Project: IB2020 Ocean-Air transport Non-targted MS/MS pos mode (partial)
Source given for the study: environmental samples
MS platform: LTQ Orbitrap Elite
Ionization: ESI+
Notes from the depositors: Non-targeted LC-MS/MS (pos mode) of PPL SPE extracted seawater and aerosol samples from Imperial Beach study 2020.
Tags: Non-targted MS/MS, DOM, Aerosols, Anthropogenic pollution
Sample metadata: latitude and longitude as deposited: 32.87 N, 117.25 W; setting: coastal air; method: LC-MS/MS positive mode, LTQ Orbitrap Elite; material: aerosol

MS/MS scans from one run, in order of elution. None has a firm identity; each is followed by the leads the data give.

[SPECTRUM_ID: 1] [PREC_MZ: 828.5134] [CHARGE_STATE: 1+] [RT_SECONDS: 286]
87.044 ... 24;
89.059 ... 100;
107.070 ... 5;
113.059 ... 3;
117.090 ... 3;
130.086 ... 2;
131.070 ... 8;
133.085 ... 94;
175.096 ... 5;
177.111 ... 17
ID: Likely OCCOCCOCCOCCOCCOCCOCCOCCOCCOCCOCCOCCOCCOCCOCCOCCOCCOCCO (C36H74O19, [M+NH4]+). Likely class: Organooxygen compounds.
Chance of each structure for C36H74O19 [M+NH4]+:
  OCCOCCOCCOCCOCCOCCOCCOCCOCCOCCOCCOCCOCCOCCOCCOCCOCCOCCO (70%)
  something else (30%)
Peak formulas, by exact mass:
  177.111 C8H17O4+ from *CCOCCOCCOCCO
  175.096 C8H15O4+
  133.085 C6H13O3+ from *CCOCCOCCO
  131.070 C6H11O3+
  107.070 C4H11O3+ from *OCCOCCO
  89.059 C4H9O2+ from *CCOCCO
  87.044 C4H7O2+

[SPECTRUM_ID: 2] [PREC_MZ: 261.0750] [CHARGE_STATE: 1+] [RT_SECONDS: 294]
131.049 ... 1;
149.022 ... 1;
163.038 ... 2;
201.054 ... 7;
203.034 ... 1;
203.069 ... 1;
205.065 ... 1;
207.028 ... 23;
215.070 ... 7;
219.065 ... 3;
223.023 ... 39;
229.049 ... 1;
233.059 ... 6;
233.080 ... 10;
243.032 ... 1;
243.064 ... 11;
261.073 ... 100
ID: The ion is C14H13O5+.
Peak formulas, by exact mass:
  261.073 C14H13O5+ precursor
  243.064 C14H11O4+ (loss of H2O)
  233.080 C13H13O4+ (loss of CO)
  219.065 C12H11O4+ (loss of C2H2O)
  215.070 C13H11O3+ (loss of CH2O2)
  207.028 C10H7O5+ (loss of C4H6)
  201.054 C12H9O3+ (loss of C2H4O2)
  163.038 C9H7O3+ (loss of C5H6O2)

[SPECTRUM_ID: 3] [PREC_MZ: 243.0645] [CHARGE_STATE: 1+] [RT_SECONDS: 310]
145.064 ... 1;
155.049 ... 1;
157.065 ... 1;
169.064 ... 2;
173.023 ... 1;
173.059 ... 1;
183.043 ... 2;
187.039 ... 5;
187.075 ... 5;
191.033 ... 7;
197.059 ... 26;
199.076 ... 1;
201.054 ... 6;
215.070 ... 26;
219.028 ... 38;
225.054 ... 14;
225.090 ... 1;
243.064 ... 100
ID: The ion is C14H11O4+.
Peak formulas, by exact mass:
  243.064 C14H11O4+ precursor
  225.054 C14H9O3+ (loss of H2O)
  215.070 C13H11O3+ (loss of CO)
  201.054 C12H9O3+ (loss of C2H2O)
  197.059 C13H9O2+ (loss of CH2O2)
  191.033 C10H7O4+ (loss of C4H4)
  187.075 C12H11O2+ (loss of C2O2)
  187.039 C11H7O3+ (loss of C3H4O)
  183.043 C12H7O2+ (loss of C2H4O2)
  169.064 C12H9O+ (loss of C2H2O3)

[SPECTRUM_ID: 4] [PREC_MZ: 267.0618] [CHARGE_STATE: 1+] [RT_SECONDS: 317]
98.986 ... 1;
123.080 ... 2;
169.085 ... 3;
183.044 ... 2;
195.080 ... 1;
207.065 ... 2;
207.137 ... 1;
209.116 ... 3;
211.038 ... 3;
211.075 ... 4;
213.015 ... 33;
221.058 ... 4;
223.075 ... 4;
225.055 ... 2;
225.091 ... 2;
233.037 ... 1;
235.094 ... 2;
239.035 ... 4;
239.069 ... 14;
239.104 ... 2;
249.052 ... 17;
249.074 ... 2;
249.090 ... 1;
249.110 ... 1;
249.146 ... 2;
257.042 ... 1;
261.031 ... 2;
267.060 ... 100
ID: The ion is C14H12NaO4+. Another ion of the same compound would help confirm this.

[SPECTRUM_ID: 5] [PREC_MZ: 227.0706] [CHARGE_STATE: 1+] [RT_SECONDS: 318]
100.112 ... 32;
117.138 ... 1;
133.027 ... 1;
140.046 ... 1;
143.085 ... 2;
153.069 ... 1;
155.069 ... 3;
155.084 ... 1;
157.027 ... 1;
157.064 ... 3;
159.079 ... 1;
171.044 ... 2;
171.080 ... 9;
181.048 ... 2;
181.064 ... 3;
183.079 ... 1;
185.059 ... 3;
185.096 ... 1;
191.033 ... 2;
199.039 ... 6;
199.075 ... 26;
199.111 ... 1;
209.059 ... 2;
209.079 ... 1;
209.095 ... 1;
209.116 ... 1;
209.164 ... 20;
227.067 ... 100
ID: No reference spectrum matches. No formula scored well. Precursor loses CO to 199.075, C2H4 to 199.039, C2H2O to 185.059.

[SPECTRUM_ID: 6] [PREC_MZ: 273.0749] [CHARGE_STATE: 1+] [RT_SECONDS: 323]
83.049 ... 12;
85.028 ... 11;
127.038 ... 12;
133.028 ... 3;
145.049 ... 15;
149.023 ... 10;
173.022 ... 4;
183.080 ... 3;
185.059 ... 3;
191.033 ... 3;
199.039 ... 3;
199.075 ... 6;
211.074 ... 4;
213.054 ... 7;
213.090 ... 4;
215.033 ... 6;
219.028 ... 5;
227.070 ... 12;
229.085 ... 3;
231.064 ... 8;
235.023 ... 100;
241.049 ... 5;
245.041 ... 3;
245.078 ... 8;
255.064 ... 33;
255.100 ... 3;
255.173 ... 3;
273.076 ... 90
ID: Likely formula C15H12O5 ([M+H]+, ion C15H13O5+).

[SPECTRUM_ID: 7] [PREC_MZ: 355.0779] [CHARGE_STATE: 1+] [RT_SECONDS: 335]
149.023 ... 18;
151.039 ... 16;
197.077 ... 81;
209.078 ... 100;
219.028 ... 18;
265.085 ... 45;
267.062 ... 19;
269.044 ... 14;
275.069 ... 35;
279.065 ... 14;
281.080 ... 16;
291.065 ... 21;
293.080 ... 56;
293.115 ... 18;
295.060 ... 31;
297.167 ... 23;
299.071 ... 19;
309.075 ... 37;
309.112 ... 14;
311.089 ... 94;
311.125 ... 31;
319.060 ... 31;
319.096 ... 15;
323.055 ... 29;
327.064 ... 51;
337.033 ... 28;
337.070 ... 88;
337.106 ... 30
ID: Best ion formula, uncertain: C17H16NaO7+.

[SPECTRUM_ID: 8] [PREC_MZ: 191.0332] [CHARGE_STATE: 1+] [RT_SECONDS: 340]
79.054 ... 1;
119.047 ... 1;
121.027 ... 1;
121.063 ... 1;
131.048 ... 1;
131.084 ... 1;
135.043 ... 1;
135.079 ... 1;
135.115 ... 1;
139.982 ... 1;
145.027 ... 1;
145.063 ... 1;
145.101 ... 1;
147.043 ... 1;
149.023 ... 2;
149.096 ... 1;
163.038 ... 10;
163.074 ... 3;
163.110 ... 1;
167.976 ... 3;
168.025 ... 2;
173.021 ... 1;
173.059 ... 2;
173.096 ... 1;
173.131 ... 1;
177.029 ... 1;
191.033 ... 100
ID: Likely formula C10H6O4 ([M+H]+, ion C10H7O4+).

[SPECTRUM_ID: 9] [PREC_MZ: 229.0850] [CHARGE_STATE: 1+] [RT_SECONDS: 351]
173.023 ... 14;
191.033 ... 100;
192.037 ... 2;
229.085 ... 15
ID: Likely formula C14H12O3 ([M+H]+, ion C14H13O3+). Much of the strong signal is not assigned to this ion.

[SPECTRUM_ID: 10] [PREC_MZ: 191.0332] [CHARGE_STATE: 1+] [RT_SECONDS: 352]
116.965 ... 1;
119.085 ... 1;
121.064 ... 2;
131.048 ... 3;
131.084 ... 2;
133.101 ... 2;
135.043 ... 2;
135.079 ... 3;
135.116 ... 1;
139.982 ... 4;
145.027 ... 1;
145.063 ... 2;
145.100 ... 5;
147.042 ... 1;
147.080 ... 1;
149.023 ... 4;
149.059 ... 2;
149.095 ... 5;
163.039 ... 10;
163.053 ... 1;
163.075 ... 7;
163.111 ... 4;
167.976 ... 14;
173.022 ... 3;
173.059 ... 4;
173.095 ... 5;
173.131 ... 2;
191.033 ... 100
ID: Likely formula C10H6O4 ([M+H]+, ion C10H7O4+).

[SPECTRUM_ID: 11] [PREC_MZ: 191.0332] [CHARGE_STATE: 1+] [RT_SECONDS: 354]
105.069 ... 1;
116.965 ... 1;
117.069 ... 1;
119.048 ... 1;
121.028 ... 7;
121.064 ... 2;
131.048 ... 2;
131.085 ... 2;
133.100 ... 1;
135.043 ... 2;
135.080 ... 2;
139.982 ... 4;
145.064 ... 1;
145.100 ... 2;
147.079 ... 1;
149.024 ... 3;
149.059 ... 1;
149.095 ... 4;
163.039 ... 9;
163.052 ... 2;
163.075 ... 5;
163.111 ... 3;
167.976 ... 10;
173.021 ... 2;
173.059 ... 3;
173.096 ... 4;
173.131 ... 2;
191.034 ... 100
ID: Likely formula C10H6O4 ([M+H]+, ion C10H7O4+).

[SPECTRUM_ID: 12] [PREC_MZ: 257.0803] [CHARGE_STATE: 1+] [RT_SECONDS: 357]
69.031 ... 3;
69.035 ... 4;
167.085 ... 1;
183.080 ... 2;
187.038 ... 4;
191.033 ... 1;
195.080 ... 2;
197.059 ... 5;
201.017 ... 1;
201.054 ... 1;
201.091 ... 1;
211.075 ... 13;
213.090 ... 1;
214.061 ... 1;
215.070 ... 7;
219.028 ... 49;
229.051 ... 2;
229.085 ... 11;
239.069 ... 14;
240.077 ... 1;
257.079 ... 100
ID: Best ion formula, uncertain: C15H13O4+.

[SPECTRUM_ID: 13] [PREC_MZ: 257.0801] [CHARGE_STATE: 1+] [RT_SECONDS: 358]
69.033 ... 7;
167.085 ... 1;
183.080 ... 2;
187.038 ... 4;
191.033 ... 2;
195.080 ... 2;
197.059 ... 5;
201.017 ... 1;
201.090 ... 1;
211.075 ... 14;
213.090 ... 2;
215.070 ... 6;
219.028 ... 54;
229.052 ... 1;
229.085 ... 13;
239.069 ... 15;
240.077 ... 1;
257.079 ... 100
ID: The ion is C15H13O4+.
Peak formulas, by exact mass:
  257.079 C15H13O4+ precursor
  239.069 C15H11O3+ (loss of H2O)
  229.085 C14H13O3+ (loss of CO)
  215.070 C13H11O3+ (loss of C2H2O)
  211.075 C14H11O2+ (loss of CH2O2)
  197.059 C13H9O2+ (loss of C2H4O2)
  187.038 C11H7O3+ (loss of C4H6O)
  69.033 C4H5O+ (loss of C11H8O3)

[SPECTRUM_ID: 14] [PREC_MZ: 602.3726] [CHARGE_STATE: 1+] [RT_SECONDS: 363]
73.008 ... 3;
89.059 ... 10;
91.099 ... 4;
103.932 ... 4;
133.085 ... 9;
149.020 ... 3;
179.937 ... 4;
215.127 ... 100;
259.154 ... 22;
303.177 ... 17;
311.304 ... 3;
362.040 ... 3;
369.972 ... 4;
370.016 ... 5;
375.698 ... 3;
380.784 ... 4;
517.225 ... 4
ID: Likely formula C27H52O13 ([M+NH4]+, ion C27H56NO13+). A better scan would help confirm this.
Chance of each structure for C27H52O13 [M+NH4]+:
  O=C(O)CCCCCCCC(=O)OCCOCCOCCOCCOCCOCCOCCOCCOCCO (in silico) (11%)
  C#CCOCCOCCOCCOCCOCCOCCOCCOCCOCCOCCOCCOCCO (8%)
  something else (81%)
Peak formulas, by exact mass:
  259.154 C13H23O5+
  215.127 C11H19O4+
  133.085 C6H13O3+
  89.059 C4H9O2+

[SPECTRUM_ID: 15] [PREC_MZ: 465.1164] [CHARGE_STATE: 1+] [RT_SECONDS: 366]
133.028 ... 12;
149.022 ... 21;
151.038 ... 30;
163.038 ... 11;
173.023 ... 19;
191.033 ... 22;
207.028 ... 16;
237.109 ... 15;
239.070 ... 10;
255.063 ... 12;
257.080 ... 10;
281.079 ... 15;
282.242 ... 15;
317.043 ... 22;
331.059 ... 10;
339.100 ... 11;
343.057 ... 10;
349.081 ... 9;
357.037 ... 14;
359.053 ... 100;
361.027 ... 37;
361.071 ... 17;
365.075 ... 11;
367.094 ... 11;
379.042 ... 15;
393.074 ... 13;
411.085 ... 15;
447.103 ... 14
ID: Likely formula C25H20O9 ([M+H]+, ion C25H21O9+).
Peak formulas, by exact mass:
  411.085 C25H15O6+ (loss of 3 H2O)
  393.074 C25H13O5+ (loss of H8O4)
  367.094 C24H15O4+ (loss of CH6O5)
  359.053 C21H11O6+ (loss of C4H10O3)
  339.100 C23H15O3+ (loss of C2H6O6)
  331.059 C20H11O5+ (loss of C5H10O4)
  281.079 C17H13O4+ (loss of C8H8O5)
  257.080 C15H13O4+
  239.070 C15H11O3+
  207.028 C10H7O5+
  191.033 C10H7O4+
  163.038 C9H7O3+
  151.038 C8H7O3+
  149.022 C8H5O3+
  133.028 C8H5O2+
